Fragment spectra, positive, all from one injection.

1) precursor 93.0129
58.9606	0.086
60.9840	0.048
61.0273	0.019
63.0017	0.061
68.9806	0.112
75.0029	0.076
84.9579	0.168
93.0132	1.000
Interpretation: Neutral losses: H2O to 75.0029, CH2O to 63.0017. Observed at 11.3 min.

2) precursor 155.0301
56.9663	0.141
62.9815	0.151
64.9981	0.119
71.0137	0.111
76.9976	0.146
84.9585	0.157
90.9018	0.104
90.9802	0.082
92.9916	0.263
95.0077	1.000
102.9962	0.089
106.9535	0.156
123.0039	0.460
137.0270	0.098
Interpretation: Neutral losses: CH4O to 123.0039, C2H4O2 to 95.0077. Observed at 11.3 min.

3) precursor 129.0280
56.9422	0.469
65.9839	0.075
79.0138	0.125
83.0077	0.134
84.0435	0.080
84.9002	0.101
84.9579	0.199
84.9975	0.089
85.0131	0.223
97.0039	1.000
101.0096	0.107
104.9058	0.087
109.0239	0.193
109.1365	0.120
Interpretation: Reads as inorganic or metal-containing ion. A better scan would help confirm this. Observed at 11.3 min.

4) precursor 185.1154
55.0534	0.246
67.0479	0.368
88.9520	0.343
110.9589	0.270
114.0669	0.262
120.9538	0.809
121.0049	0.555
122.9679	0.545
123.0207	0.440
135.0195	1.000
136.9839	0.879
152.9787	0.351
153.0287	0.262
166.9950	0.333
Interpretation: Unknown. Observed at 11.3 min.

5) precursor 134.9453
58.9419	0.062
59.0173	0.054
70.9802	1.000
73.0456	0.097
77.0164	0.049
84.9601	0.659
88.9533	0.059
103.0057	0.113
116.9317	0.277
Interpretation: Reads as inorganic or metal-containing ion. Observed at 11.4 min.

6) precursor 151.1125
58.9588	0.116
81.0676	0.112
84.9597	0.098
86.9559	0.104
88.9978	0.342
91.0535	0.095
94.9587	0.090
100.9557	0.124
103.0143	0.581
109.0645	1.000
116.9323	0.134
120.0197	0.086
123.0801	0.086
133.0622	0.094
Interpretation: Likely formula C10H14O ([M+H]+, ion C10H15O+). Much of the strong signal is not assigned to this ion. Observed at 11.4 min.

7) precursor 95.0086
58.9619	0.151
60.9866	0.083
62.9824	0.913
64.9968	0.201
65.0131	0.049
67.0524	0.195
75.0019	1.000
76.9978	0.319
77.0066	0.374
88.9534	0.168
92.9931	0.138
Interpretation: Neutral losses: H2O to 76.9978, HF to 75.0019, CH2O to 64.9968, CH4O to 62.9824. Observed at 11.5 min.

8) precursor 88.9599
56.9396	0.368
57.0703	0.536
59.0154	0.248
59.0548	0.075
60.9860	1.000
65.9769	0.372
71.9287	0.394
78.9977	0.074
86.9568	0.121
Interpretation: Reads as inorganic or metal-containing ion. A better scan would help confirm this. Observed at 11.5 min.

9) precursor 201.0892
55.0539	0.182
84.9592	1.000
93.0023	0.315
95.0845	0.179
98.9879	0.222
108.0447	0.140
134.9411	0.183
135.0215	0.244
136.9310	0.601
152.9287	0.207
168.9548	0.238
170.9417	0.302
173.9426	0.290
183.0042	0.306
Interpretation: No annotation. Observed at 11.6 min.

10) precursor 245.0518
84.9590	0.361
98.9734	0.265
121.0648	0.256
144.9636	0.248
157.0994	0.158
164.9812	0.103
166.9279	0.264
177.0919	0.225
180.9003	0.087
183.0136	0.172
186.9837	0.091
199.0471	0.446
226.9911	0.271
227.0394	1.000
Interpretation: Neutral losses: H2O to 227.0394, CH2O2 to 199.0471. Observed at 11.6 min.

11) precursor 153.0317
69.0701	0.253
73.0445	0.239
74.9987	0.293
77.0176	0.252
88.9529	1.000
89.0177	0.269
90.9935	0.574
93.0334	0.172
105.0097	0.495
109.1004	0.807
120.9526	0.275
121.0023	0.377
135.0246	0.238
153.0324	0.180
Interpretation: Not annotated. Observed at 11.7 min.

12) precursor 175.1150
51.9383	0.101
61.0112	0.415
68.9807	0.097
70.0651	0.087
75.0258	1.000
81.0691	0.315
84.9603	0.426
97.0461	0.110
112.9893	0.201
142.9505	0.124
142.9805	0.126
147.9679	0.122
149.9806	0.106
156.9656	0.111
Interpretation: Ion formula probably C9H19OS+. Observed at 11.7 min.
Peaks: 61.0112 C2H5S+; 75.0258 C3H7S+; 81.0691 C6H9+ (C3H10OS lost)

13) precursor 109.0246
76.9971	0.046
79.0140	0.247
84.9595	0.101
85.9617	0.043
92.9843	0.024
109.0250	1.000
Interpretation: Neutral losses: CH2O to 79.0140, CH4O to 76.9971. Observed at 11.7 min.

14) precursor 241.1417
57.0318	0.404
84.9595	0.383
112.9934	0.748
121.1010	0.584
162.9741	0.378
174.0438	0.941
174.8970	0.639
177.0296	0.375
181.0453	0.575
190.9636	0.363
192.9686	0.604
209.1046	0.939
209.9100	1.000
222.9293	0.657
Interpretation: No confident match or formula. Observed at 11.9 min.

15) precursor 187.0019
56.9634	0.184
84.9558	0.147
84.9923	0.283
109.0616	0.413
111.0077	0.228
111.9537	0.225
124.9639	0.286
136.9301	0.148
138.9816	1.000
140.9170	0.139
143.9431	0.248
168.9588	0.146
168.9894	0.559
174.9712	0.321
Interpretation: Neutral losses: H2O to 168.9894. Observed at 12.0 min.

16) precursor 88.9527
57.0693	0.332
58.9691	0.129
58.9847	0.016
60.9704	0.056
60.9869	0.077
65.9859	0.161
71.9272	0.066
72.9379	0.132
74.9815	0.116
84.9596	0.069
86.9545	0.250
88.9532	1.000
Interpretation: Reads as inorganic or metal-containing ion. A better scan would help confirm this. Observed at 12.1 min.

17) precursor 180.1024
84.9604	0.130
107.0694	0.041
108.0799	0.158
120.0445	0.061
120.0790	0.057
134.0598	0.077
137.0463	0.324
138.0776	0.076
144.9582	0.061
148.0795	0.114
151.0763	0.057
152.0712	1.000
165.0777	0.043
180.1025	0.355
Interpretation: Tentatively ethyl 4-(methylamino)benzoate, CCOC(=O)c1ccc(NC)cc1 (C10H13NO2, [M+H]+). Likely class: Benzene and substituted derivatives. Observed at 12.1 min.
Possible structures for C10H13NO2 [M+H]+ (probability): ethyl 4-(methylamino)benzoate, CCOC(=O)c1ccc(NC)cc1 (51%); none of these (49%)
Peaks: 108.0799 C7H10N+ (C3H4O2 lost); 120.0445 C7H6NO+ (C3H8O lost); 120.0790 C8H10N+ (C2H4O2 lost); 134.0598 C8H8NO+ (C2H6O lost); 151.0763 C9H11O2+ (CH3N lost); 152.0712 C8H10NO2+ (C2H4 lost); 180.1025 C10H14NO2+ (precursor)

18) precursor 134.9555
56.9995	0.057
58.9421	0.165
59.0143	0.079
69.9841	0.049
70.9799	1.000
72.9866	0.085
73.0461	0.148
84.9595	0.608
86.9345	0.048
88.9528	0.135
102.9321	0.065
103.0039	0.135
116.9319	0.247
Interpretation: Reads as inorganic or metal-containing ion. Observed at 12.2 min.

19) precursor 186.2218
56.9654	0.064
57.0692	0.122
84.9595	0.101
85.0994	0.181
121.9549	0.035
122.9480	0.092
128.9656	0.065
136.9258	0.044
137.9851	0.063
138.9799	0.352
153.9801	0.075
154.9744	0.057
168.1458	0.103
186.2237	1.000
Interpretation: Unassigned. Observed at 12.4 min.

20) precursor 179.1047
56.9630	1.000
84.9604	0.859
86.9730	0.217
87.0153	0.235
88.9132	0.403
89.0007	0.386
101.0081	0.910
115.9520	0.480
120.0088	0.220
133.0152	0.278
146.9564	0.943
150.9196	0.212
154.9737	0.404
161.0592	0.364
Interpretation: Ion formula probably C9H16NaO2+. This ion alone may not settle the call. Much of the strong signal is not assigned to this ion. Observed at 12.5 min.

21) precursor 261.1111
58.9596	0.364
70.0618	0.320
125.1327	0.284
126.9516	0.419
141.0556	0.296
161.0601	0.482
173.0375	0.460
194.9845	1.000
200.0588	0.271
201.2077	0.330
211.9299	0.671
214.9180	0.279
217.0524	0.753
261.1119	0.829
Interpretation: Unassigned. Observed at 12.6 min.

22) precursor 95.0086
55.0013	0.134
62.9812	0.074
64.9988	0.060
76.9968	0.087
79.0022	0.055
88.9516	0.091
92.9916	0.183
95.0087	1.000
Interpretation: Neutral losses: H2O to 76.9968, CH2O to 64.9988, CH4O to 62.9812. Observed at 12.6 min.

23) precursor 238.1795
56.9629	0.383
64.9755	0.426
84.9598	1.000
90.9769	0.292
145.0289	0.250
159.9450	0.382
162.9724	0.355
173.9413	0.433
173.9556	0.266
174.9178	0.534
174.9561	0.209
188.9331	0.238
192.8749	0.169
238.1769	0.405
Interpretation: The ion is C12H25NNaO2+. This ion alone may not settle the call. Much of the strong signal is not assigned to this ion. Observed at 12.7 min.

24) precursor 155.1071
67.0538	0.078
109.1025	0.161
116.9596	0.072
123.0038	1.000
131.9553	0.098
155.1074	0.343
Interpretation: Neutral losses: CH2O2 to 109.1025. Observed at 12.7 min.

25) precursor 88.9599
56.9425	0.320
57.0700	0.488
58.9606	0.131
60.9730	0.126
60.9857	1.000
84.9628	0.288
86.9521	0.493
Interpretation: Reads as inorganic or metal-containing ion. Observed at 12.7 min.

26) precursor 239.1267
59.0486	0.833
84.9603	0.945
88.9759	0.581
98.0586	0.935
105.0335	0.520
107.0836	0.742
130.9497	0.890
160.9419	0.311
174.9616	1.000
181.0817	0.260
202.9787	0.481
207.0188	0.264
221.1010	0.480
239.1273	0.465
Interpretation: Neutral losses: C5H8O4 to 107.0836. Observed at 12.8 min.

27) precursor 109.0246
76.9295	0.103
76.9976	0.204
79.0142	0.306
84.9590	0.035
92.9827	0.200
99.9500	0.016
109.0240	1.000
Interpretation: Neutral losses: CH2O to 79.0142, CH4O to 76.9976. Observed at 12.9 min.

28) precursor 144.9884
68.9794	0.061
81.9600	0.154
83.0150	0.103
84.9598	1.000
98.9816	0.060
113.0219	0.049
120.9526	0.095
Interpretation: Reads as inorganic or metal-containing ion. Observed at 13.0 min.

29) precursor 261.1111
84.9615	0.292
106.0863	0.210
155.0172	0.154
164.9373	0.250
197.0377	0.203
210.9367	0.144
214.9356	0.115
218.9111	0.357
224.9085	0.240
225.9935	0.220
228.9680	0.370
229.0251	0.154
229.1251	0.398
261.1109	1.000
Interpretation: Unassigned. Observed at 13.1 min.

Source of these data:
MS platform: 6545 Q-TOF LC/MS
Sample metadata: run type: blank
Data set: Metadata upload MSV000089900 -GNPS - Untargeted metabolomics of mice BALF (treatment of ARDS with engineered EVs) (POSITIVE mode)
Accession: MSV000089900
